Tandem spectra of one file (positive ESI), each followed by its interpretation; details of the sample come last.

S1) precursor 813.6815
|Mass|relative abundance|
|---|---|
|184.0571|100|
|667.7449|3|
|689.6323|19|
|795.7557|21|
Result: Ion formula probably C47H94N2O6P+. A better scan would help confirm this. Much of the strong signal is not assigned to this ion. It comes off at 22.9 min.

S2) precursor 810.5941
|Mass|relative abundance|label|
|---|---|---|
|146.9815|100|C2H5NaO4P+|
|184.0730|65||
|467.2529|6|C23H41NaO6P+|
|605.5500|45|C39H73O4+|
|606.5529|9||
|627.5307|63||
|628.5350|13||
|751.5226|18|C41H77NaO8P+ (C3H9N lost)|
|752.5284|4||
|810.5972|6|precursor|
Result: Ion formula probably C44H86NNaO8P+. A better scan would help confirm this. It comes off at 21.9 min.

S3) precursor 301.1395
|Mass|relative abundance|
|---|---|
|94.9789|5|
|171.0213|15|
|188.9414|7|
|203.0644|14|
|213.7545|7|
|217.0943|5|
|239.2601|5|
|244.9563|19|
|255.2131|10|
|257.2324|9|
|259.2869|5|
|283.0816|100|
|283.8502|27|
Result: Ion formula C16H22NaO4+; adduct and structure open. This ion alone may not settle the call. It comes off at 22.8 min.

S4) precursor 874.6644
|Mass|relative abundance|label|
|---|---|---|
|184.0170|38||
|526.3032|11|C28H47O7P+•|
|588.4141|3||
|813.6200|7||
|814.6057|100|C49H85NO6P+ (C3H8O lost)|
|815.5695|49||
Result: Ion formula probably C52H93NO7P+. A better scan would help confirm this. It comes off at 22.8 min.

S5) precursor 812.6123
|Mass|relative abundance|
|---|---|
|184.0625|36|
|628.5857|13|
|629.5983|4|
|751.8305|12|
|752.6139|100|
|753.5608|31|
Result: Ion formula probably C46H87NO8P+. A better scan would help confirm this. It comes off at 21.9 min.

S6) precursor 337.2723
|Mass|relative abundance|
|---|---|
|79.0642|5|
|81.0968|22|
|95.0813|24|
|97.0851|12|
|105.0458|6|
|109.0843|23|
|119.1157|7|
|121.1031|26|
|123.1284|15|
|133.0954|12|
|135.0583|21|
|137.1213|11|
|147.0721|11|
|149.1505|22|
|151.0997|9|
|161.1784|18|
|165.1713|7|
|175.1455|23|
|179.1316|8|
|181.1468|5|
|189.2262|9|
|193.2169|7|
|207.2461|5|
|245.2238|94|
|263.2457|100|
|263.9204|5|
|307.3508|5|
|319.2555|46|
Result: Ion formula probably C21H37O3+. Much of the strong signal is not assigned to this ion. It comes off at 22.5 min.

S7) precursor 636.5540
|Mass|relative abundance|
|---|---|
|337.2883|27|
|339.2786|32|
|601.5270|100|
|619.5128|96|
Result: Ion formula probably C39H74NO5+. It comes off at 22.4 min.

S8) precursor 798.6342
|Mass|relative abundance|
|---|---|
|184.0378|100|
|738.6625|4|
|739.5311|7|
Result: Ion formula probably C46H89NO7P+. A better scan would help confirm this. It comes off at 22.3 min.

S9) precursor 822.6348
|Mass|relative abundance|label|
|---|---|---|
|124.9995|3||
|146.9816|8||
|184.0730|100|C5H15NO4P+|
|638.5839|10|C43H76NO2+ (C5H13O5P lost)|
|639.5868|61|C47H75+ (CH14NO7P lost)|
|763.5800|19||
Result: Tentatively the lipid PC O-40:5 (C48H88NO7P, [M+H]+). It comes off at 22.7 min.

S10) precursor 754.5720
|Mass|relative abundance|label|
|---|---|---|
|363.2796|32||
|392.2590|100|C26H34NO2+|
|418.2997|3||
|613.5179|4|C40H69O4+ (C3H12NO3P lost)|
|736.5806|14||
Result: Ion formula probably C43H81NO7P+. It comes off at 22.3 min.

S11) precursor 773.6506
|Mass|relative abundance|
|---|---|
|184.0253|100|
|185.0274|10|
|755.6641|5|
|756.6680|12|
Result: Ion formula C44H90N2O6P+; adduct and structure open. A better scan would help confirm this. It comes off at 22.7 min.

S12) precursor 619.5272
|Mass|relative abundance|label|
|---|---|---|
|95.0851|38|C7H11+|
|97.1008|21|C7H13+|
|107.0852|9|C8H11+|
|109.1009|27|C8H13+|
|111.1166|12|C8H15+|
|119.0853|8|C9H11+|
|121.1010|21|C9H13+|
|123.1166|19|C9H15+|
|133.1011|12|C10H13+|
|135.1167|19|C10H15+|
|137.1323|11|C10H17+|
|147.1167|11|C11H15+|
|149.1322|13|C11H17+|
|151.1480|9|C11H19+|
|161.1322|11|C12H17+|
|163.1479|10|C12H19+|
|175.1479|10|C13H19+|
|189.1637|7|C14H21+|
|245.2265|7|C18H29+|
|263.2365|14|C18H31O+|
|291.2687|7||
|337.2733|11|C21H37O3+|
|339.2888|9|C21H39O3+|
|509.4708|13|C36H61O+ (C3H10O4 lost)|
|527.4821|83|C36H63O2+ (C3H8O3 lost)|
|545.4926|78|C36H65O3+ (C3H6O2 lost)|
|601.5188|52|C39H69O4+ (H2O lost)|
|619.5288|100|precursor|
Result: C39H71O5+; most likely C39H70O5 as [M+H]+. No structure assigned. It comes off at 22.4 min.

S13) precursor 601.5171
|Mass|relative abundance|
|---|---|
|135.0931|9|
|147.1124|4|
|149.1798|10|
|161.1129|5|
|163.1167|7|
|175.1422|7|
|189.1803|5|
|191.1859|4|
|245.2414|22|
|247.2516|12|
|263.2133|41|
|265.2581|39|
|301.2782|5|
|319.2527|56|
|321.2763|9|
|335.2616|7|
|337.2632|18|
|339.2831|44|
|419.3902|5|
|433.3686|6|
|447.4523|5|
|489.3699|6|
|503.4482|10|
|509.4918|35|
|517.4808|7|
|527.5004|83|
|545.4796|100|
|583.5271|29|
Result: Ion formula probably C39H69O4+. Much of the strong signal is not assigned to this ion. It comes off at 22.4 min.

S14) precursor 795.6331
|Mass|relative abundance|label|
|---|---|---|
|146.9816|15|C2H5NaO4P+|
|612.5685|100||
|613.5729|13||
|736.5603|40|C41H80NNaO6P+ (C3H9N lost)|
|737.5637|5||
Result: C44H89N2NaO6P+; most likely C44H89N2O6P as [M+Na]+. No structure assigned. Likely class: Sphingolipids. It comes off at 22.7 min.

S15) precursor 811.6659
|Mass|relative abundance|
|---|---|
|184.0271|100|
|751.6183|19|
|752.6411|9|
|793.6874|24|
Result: Ion formula probably C47H92N2O6P+. A better scan would help confirm this. It comes off at 22.5 min.

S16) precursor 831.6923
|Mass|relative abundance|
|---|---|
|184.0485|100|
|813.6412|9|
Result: Probably SM 42:1;O3, C47H95N2O7P, as [M+H]+. A better scan would help confirm this. It comes off at 22.5 min.

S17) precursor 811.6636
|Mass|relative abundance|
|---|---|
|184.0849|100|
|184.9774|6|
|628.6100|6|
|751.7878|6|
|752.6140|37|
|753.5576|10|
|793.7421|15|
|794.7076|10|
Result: Ion formula probably C47H92N2O6P+. A better scan would help confirm this. It comes off at 22.0 min.

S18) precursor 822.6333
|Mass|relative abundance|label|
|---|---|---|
|184.0361|100|C4H11NO5P+|
|681.6277|5|C43H86O3P+ (C5H3NO4 lost)|
|762.5700|11||
|763.5684|14||
|822.6379|3|precursor|
Result: Ion formula probably C48H89NO7P+. A better scan would help confirm this. It comes off at 22.2 min.

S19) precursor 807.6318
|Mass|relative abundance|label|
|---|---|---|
|146.9815|11|C2H5NaO4P+|
|624.5680|100||
|625.5715|6||
|748.5607|38|C42H80NNaO6P+ (C3H9N lost)|
|807.6339|4|precursor|
Result: Tentatively the lipid SM 40:2;O2 (C45H89N2O6P, [M+Na]+). It comes off at 22.2 min.

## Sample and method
Mass spectrometer: LTQ Velos ETD
Run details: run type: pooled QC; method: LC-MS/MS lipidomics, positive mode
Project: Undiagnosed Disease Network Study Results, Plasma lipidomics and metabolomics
